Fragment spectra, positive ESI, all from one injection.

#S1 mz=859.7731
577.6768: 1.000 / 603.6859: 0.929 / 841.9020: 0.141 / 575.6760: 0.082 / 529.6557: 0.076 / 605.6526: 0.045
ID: The ion is C55H103O6+. This scan alone may not settle the call. Some main peaks are unassigned, so the spectrum may be mixed. Retention time: 67.8 min.

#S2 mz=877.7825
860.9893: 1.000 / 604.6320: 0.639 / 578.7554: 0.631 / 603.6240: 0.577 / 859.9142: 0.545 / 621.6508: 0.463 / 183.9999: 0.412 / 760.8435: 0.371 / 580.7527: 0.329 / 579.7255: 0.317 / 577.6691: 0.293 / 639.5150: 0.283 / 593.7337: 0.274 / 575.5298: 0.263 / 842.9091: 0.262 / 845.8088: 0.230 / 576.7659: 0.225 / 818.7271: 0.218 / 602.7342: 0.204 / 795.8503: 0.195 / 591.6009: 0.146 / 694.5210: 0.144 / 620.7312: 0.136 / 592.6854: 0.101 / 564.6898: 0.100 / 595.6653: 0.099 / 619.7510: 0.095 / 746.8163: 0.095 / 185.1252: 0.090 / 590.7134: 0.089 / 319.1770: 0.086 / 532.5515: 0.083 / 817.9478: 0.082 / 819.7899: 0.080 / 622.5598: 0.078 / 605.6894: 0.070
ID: Tentative composition C55H105O7+. This ion alone may not settle the call. Retention time: 67.8 min.

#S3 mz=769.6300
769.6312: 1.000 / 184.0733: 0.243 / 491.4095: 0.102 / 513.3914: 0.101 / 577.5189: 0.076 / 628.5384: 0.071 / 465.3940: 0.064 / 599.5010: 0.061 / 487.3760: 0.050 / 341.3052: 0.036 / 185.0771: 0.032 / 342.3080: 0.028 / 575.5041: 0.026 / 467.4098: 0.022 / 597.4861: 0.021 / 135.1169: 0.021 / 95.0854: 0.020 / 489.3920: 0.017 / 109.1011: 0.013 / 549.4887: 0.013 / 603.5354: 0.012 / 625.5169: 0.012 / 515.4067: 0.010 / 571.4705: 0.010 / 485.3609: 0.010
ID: Low-mass fragments fit 135.1169 C10H15+, 109.1011 C8H13+, 95.0854 C7H11+. Retention time: 67.8 min.

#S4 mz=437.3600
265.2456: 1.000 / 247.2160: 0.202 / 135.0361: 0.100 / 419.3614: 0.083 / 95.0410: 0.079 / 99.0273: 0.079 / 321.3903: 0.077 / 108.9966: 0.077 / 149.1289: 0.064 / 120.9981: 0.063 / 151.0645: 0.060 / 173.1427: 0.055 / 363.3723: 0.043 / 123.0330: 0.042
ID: The ion is C27H49O4+. This scan alone may not settle the call. Some main peaks are unassigned, so the spectrum may be mixed. Retention time: 67.8 min.

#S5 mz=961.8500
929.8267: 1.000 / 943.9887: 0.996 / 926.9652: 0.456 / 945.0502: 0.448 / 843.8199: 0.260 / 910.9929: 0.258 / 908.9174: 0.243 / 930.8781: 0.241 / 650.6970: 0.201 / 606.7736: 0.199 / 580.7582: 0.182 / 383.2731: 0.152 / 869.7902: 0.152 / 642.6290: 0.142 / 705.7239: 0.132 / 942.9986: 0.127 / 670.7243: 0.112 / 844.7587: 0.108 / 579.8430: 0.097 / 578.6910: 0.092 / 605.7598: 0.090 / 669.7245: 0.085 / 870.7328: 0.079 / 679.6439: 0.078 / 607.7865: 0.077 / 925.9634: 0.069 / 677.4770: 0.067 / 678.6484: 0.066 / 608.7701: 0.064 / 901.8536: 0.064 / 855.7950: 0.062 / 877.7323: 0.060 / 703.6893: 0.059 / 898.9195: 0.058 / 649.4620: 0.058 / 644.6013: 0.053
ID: Tentative composition C59H113N2O7+. This ion alone may not settle the call. Retention time: 67.9 min.

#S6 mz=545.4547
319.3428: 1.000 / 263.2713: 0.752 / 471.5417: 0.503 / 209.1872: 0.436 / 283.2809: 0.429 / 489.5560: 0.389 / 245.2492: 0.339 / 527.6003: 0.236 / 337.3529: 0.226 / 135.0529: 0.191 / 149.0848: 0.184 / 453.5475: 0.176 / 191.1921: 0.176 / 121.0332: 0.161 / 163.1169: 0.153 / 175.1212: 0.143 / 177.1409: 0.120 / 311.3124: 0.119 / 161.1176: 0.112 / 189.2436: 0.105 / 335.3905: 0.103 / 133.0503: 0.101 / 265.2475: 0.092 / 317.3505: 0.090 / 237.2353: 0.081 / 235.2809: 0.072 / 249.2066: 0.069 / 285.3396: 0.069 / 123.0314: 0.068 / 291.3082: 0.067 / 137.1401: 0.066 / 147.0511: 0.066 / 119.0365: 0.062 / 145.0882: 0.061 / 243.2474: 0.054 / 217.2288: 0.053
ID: The ion is C35H61O4+. This scan alone may not settle the call. Some main peaks are unassigned, so the spectrum may be mixed. Retention time: 67.9 min.

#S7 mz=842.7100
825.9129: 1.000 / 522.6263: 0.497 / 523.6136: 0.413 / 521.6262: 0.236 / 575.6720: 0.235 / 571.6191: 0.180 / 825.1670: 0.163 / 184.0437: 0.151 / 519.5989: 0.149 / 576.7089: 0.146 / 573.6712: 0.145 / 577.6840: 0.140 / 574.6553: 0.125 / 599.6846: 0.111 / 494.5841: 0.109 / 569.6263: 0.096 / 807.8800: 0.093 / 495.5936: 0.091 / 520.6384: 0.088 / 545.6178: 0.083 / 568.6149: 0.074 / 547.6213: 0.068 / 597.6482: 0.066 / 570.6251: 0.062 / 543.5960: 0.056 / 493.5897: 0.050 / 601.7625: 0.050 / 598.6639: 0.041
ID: Tentative composition C53H94NO6+. The selected precursor is its M+2 isotope peak. Retention time: 67.9 min.

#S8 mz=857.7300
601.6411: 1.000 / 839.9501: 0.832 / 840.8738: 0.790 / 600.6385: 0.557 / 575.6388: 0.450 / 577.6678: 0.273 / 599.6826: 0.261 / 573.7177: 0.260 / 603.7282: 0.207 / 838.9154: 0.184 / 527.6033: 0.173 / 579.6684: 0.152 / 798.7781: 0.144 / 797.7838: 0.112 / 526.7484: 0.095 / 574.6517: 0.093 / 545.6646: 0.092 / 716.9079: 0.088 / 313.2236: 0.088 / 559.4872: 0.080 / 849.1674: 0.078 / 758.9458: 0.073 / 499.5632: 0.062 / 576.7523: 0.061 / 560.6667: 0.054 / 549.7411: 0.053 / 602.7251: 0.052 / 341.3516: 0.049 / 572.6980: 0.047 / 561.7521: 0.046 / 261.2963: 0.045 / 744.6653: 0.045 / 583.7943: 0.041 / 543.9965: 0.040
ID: Tentative composition C53H97N2O6+. This ion alone may not settle the call. Retention time: 68.0 min.

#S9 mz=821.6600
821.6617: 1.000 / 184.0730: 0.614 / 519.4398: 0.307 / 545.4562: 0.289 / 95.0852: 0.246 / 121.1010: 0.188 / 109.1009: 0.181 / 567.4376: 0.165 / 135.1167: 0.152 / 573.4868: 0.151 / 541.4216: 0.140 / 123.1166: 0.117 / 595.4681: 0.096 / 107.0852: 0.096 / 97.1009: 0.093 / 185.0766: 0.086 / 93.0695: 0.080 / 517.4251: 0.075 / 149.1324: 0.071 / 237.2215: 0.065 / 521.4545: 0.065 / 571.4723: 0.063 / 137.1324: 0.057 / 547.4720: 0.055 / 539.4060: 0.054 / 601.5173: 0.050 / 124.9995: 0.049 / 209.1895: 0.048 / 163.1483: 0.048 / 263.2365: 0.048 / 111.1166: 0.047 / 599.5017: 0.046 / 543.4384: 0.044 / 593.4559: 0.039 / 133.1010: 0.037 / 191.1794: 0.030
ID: Low-mass fragments fit 163.1483 C12H19+, 149.1324 C11H17+, 137.1324 C10H17+, 135.1167 C10H15+, 133.1010 C10H13+, 123.1166 C9H15+, 121.1010 C9H13+, 111.1166 C8H15+, 109.1009 C8H13+, 107.0852 C8H11+, 97.1009 C7H13+, 95.0852 C7H11+, 93.0695 C7H9+. Retention time: 68.0 min.

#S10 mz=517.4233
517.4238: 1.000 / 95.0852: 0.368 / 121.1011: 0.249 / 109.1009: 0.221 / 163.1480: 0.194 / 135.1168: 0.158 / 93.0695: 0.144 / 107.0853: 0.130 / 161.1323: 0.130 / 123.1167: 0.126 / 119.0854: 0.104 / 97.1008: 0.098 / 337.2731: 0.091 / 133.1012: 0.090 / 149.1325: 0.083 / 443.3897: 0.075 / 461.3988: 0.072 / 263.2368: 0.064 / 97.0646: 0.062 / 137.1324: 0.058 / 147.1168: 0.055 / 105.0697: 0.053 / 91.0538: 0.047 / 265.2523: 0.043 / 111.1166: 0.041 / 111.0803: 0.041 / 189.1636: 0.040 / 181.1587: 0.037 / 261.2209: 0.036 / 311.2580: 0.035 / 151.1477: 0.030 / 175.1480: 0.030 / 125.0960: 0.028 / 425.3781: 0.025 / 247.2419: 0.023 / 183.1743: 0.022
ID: Likely formula C33H58O5 ([M+H-H2O]+, ion C33H57O4+). Class: Glycerolipids. Retention time: 68.1 min.
Peak formulas, by exact mass: 91.0538 = C7H7+; 93.0695 = C7H9+; 95.0852 = C7H11+; 97.0646 = C6H9O+; 97.1008 = C7H13+; 105.0697 = C8H9+; 107.0853 = C8H11+; 109.1009 = C8H13+; 111.0803 = C7H11O+; 111.1166 = C8H15+; 119.0854 = C9H11+; 121.1011 = C9H13+; 123.1167 = C9H15+; 125.0960 = C8H13O+; 133.1012 = C10H13+; 135.1168 = C10H15+; 137.1324 = C10H17+; 147.1168 = C11H15+; 149.1325 = C11H17+; 151.1477 = C11H19+; 161.1323 = C12H17+; 163.1480 = C12H19+; 175.1480 = C13H19+; 181.1587 = C12H21O+; 183.1743 = C12H23O+; 189.1636 = C14H21+; 247.2419 = C18H31+; 261.2209 = C18H29O+; 263.2368 = C18H31O+; 265.2523 = C18H33O+; 311.2580 = C19H35O3+; 337.2731 = C21H37O3+; 425.3781 = C30H49O+; 443.3897 = C30H51O2+; 461.3988 = C30H53O3+; 517.4238 = precursor

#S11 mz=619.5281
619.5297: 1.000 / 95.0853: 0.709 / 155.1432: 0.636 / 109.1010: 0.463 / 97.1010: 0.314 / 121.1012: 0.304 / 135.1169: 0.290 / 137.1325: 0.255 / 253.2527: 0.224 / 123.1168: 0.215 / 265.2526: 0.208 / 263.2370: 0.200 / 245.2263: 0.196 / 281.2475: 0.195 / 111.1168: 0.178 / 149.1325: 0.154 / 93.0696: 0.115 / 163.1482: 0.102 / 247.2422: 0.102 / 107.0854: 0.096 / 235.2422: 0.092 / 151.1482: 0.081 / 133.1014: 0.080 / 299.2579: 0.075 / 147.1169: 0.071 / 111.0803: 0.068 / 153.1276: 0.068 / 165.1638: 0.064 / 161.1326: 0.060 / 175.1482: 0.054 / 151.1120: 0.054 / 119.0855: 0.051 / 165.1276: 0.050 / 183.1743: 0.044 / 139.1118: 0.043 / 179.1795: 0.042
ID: Tentative composition C39H71O5+. Retention time: 68.2 min.
Peak formulas, by exact mass: 93.0696 = C7H9+; 95.0853 = C7H11+; 97.1010 = C7H13+; 107.0854 = C8H11+; 109.1010 = C8H13+; 111.0803 = C7H11O+; 111.1168 = C8H15+; 119.0855 = C9H11+; 121.1012 = C9H13+; 123.1168 = C9H15+; 133.1014 = C10H13+; 135.1169 = C10H15+; 137.1325 = C10H17+; 139.1118 = C9H15O+; 147.1169 = C11H15+; 149.1325 = C11H17+; 151.1120 = C10H15O+; 151.1482 = C11H19+; 153.1276 = C10H17O+; 155.1432 = C10H19O+; 161.1326 = C12H17+; 163.1482 = C12H19+; 165.1276 = C11H17O+; 165.1638 = C12H21+; 175.1482 = C13H19+; 179.1795 = C13H23+; 183.1743 = C12H23O+; 235.2422 = C17H31+; 245.2263 = C18H29+; 247.2422 = C18H31+; 253.2527 = C17H33O+; 263.2370 = C18H31O+; 265.2526 = C18H33O+; 281.2475 = C18H33O2+; 299.2579 = C18H35O3+; 619.5297 = precursor

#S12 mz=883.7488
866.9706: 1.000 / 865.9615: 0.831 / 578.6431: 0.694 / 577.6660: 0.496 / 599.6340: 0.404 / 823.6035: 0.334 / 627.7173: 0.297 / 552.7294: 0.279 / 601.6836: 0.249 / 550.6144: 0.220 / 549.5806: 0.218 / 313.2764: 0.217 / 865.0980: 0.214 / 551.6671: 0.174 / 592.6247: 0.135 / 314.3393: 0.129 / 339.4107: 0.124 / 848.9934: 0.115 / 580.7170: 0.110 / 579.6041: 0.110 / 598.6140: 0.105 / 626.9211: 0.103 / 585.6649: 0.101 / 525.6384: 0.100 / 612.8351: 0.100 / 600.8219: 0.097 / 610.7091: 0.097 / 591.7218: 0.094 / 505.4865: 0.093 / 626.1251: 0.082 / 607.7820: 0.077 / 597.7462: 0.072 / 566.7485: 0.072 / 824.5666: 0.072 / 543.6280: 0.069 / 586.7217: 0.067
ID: Tentative composition C55H99N2O6+. This ion alone may not settle the call. Retention time: 68.3 min.

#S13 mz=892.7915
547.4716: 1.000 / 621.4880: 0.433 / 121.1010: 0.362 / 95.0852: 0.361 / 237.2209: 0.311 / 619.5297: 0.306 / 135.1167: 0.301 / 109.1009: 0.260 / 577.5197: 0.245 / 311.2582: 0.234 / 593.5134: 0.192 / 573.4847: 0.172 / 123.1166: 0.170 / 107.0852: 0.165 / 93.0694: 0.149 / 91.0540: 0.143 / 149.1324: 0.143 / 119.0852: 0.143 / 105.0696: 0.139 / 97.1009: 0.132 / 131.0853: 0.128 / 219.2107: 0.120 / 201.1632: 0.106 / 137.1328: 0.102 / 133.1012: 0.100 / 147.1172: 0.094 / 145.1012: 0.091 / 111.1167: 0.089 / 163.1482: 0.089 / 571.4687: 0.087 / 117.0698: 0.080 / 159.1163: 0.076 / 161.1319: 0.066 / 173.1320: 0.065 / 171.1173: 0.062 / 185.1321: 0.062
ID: Tentative composition C55H106NO7+. This scan alone may not settle the call. Retention time: 68.3 min.
Peak formulas, by exact mass: 91.0540 = C7H7+; 93.0694 = C7H9+; 95.0852 = C7H11+; 97.1009 = C7H13+; 105.0696 = C8H9+; 107.0852 = C8H11+; 109.1009 = C8H13+; 111.1167 = C8H15+; 117.0698 = C9H9+; 119.0852 = C9H11+; 121.1010 = C9H13+; 123.1166 = C9H15+; 131.0853 = C10H11+; 133.1012 = C10H13+; 135.1167 = C10H15+; 137.1328 = C10H17+; 145.1012 = C11H13+; 147.1172 = C11H15+; 149.1324 = C11H17+; 159.1163 = C12H15+; 161.1319 = C12H17+; 163.1482 = C12H19+; 171.1173 = C13H15+; 173.1320 = C13H17+; 185.1321 = C14H17+; 201.1632 = C15H21+; 219.2107 = C16H27+; 237.2209 = C16H29O+; 311.2582 = C19H35O3+; 547.4716 = C35H63O4+; 577.5197 = C37H69O4+; 593.5134 = C37H69O5+; 619.5297 = C39H71O5+

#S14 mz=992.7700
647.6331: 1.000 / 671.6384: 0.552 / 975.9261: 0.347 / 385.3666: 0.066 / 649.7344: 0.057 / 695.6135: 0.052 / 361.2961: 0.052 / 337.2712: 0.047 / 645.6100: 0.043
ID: The ion is C65H102NO6+. Class: Glycerolipids. This scan alone may not settle the call. Retention time: 68.4 min.
Peak formulas, by exact mass: 361.2961 = C20H41O5+; 385.3666 = C24H49O3+; 647.6331 = C43H83O3+; 695.6135 = C50H79O+

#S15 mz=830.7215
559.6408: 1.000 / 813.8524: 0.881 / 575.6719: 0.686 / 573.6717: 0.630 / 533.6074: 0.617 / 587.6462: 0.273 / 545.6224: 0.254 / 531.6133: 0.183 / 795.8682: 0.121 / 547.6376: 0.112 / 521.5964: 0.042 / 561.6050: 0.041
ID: Tentative composition C52H96NO6+. Retention time: 68.4 min.

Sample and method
Source: Papio anubis
Acquired on: LTQ Orbitrap Velos (Thermo Scientific)
Sample metadata: material: fetal cardiac tissue
Project: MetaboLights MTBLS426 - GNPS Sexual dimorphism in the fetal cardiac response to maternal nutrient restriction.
Keywords: Papio anubis
